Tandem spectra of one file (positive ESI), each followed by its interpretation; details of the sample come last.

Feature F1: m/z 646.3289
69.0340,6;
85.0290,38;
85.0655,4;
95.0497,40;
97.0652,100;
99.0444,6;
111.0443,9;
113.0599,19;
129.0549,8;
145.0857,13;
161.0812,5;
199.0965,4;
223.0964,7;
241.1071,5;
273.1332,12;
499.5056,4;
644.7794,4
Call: [M+NH4]+ of C27H48O16; a weak lead is COC1CC(O)OC(C)C1OC1CC(OC)C(OC2OC(C)C(OC3OC(CO)C(O)C(O)C3O)C(OC)C2O)C(C)O1 or something close to it. Class: Organooxygen compounds. tR 3.4 min.
Annotated peaks: 273.1332 C13H21O6+ | 241.1071 C12H17O5+ | 223.0964 C12H15O4+ | 199.0965 C10H15O4+ | 161.0812 C7H13O4+ | 145.0857 C7H13O3+ | 129.0549 C6H9O3+ | 113.0599 C6H9O2+ | 111.0443 C6H7O2+ | 99.0444 C5H7O2+ | 97.0652 C6H9O+ | 95.0497 C6H7O+ | 85.0655 C5H9O+ | 85.0290 C4H5O2+ | 69.0340 C4H5O+
Ranked candidates for C27H48O16 [M+NH4]+: COC1CC(O)OC(C)C1OC1CC(OC)C(OC2OC(C)C(OC3OC(CO)C(O)C(O)C3O)C(OC)C2O)C(C)O1, p=0.38 | other, p=0.62

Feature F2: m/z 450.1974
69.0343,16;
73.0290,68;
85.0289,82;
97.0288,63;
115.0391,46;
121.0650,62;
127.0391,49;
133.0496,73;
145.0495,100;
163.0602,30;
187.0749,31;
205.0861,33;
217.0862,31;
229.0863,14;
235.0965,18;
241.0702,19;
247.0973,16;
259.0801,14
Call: [M+NH4]+ of C19H28O11; a weak lead is OCC1OC(OCCc2ccc(O)cc2)C(OC2OCC(O)C(O)C2O)C(O)C1O or something close to it. Class: Organooxygen compounds. tR 3.3 min.
Annotated peaks: 247.0973 C14H15O4+ | 241.0702 C11H13O6+ | 235.0965 C13H15O4+ | 229.0863 C14H13O3+ | 217.0862 C13H13O3+ | 205.0861 C12H13O3+ | 187.0749 C12H11O2+ | 163.0602 C6H11O5+ | 145.0495 C6H9O4+ | 133.0496 C5H9O4+ | 127.0391 C6H7O3+ | 121.0650 C8H9O+ | 115.0391 C5H7O3+ | 97.0288 C5H5O2+ | 85.0289 C4H5O2+ | 73.0290 C3H5O2+ | 69.0343 C4H5O+
Ranked candidates for C19H28O11 [M+NH4]+: OCC1OC(OCCc2ccc(O)cc2)C(OC2OCC(O)C(O)C2O)C(O)C1O, p=0.29 | OCCc1ccc(OC2OC(COC3OCC(O)C(O)C3O)C(O)C(O)C2O)cc1, p=0.09 | Oc1ccc(CCOC2OC(COC3OCC(O)C(O)C3O)C(O)C(O)C2O)cc1, p=0.08 | Darendoside A, OCC1OC(OCCc2ccc(O)cc2)C(OC2OCC(O)(CO)C2O)C(O)C1O, p=0.03 | other, p=0.51

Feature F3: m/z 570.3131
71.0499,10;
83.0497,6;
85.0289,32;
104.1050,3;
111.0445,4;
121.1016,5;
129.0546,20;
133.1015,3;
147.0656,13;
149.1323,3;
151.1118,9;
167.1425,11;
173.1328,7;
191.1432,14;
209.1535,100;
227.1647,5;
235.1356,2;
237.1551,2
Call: Best ion formula, uncertain: C25H48NO13+. tR 3.4 min.
Annotated peaks: 227.1647 C13H23O3+ | 209.1535 C13H21O2+ | 191.1432 C13H19O+ | 173.1328 C13H17+ | 167.1425 C11H19O+ | 151.1118 C10H15O+ | 147.0656 C6H11O4+ | 129.0546 C6H9O3+ | 121.1016 C9H13+ | 85.0289 C4H5O2+ | 83.0497 C5H7O+ | 71.0499 C4H7O+

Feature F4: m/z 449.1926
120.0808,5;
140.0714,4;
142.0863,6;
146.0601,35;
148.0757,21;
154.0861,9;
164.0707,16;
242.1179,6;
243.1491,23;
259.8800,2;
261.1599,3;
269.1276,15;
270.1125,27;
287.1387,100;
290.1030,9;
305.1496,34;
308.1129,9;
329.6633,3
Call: Best ion formula, uncertain: C22H29N2O8+. tR 3.3 min.
Annotated peaks: 308.1129 C15H18NO6+ (loss of C7H11NO2) | 305.1496 C16H21N2O4+ (loss of C6H8O4) | 290.1030 C15H16NO5+ (loss of C7H13NO3) | 287.1387 C16H19N2O3+ (loss of C6H10O5) | 270.1125 C16H16NO3+ (loss of C6H13NO5) | 269.1276 C16H17N2O2+ (loss of C6H12O6) | 243.1491 C15H19N2O+ | 242.1179 C15H16NO2+ | 164.0707 C9H10NO2+ | 154.0861 C8H12NO2+ | 148.0757 C9H10NO+ | 146.0601 C9H8NO+ | 142.0863 C7H12NO2+ | 120.0808 C8H10N+

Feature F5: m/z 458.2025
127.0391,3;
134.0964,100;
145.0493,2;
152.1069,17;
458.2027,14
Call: Best ion formula, uncertain: C21H32NO10+. tR 3.2 min.
Annotated peaks: 458.2027 C21H32NO10+ precursor | 152.1069 C9H14NO+ | 134.0964 C9H12N+

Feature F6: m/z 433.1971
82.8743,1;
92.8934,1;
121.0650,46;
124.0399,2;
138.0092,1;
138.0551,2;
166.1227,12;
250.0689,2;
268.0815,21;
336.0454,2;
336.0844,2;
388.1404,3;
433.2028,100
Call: Candidate ion formulas, none certain: C22H29N2O7+ (score 0.50, explains 73%). The first would be C22H28N2O7 as [M+H]+. If C22H29N2O7+: fragment formulas: 388.1404 C20H22NO7+, 268.0815 C12H14NO6+, 166.1227 C10H16NO+, 124.0399 C6H6NO2+, 121.0650 C8H9O+. tR 3.3 min.

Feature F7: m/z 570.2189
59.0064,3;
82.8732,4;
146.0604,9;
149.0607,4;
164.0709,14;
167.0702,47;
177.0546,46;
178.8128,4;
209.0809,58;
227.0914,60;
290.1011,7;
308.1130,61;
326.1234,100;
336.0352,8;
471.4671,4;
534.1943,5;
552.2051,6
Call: Best ion formula, uncertain: C26H36NO13+. tR 3.5 min.
Annotated peaks: 336.0352 C14H10NO9+ | 326.1234 C15H20NO7+ | 308.1130 C15H18NO6+ | 290.1011 C15H16NO5+ | 227.0914 C11H15O5+ | 209.0809 C11H13O4+ | 177.0546 C10H9O3+ | 167.0702 C9H11O3+ | 164.0709 C9H10NO2+ | 146.0604 C9H8NO+

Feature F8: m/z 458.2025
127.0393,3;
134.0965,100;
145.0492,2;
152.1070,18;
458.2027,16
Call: Best ion formula, uncertain: C21H32NO10+. tR 3.2 min.
Annotated peaks: 458.2027 C21H32NO10+ precursor | 152.1070 C9H14NO+ | 134.0965 C9H12N+

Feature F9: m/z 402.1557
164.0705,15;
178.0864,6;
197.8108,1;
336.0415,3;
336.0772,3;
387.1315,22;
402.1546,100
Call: Candidate ion formulas, none certain: C21H24NO7+ (score 0.37, explains 72%). tR 3.4 min.

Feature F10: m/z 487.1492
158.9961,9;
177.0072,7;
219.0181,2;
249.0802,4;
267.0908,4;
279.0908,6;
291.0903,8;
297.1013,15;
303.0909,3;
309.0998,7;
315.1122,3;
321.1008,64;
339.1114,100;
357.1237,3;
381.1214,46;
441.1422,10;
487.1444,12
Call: Candidate ion formulas, none certain: C19H27N4O9S+ (score 0.18, explains 96%). tR 3.4 min.

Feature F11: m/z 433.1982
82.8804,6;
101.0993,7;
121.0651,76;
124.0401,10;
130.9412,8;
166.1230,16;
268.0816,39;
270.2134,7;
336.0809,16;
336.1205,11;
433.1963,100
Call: Candidate ion formulas, none certain: C22H29N2O7+ (score 0.12, explains 63%). Low-mass fragments fit 166.1230 C10H16NO+, 124.0401 C6H6NO2+, 121.0651 C8H9O+. tR 3.3 min.

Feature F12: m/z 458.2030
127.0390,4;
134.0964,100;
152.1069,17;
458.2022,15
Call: Best ion formula, uncertain: C21H32NO10+. tR 3.2 min.
Annotated peaks: 458.2022 C21H32NO10+ precursor | 152.1069 C9H14NO+ | 134.0964 C9H12N+ | 127.0390 C6H7O3+

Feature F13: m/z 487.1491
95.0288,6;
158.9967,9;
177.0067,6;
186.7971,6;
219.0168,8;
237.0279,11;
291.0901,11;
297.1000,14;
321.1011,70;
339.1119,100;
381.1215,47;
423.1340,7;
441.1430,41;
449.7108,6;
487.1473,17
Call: Candidate ion formulas, none certain: C19H27N4O9S+ (score 0.20, explains 88%). Precursor loses CH2O2 to 441.1430. tR 3.5 min.

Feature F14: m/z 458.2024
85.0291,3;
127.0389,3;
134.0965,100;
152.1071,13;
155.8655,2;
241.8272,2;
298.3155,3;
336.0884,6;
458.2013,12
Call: C21H32NO10+; most likely C21H31NO10 as [M+H]+. No structure assigned. tR 3.2 min.
Annotated peaks: 458.2013 C21H32NO10+ precursor | 152.1071 C9H14NO+ | 134.0965 C9H12N+
Ranked candidates for C21H31NO10 [M+H]+: CCc1ccc(CCOC2OC(COC(=O)CC(C)(O)CC(=O)O)C(O)C(O)C2O)nc1 (in silico), p=0.17 | other, p=0.83

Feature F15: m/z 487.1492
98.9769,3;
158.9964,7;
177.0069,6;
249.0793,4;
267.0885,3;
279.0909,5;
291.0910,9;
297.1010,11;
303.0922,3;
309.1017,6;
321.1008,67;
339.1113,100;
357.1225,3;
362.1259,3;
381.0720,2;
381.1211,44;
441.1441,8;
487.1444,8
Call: Candidate ion formulas, none certain: C17H32N2O10PS+ (score 0.13, explains 100%). tR 3.5 min.

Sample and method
Source: Stapelia gigantea
MS platform: Orbitrap Fusion
Material: leaf
Setting: botanical garden, adult live plants
Title: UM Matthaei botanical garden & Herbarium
Keywords: Plant peptides
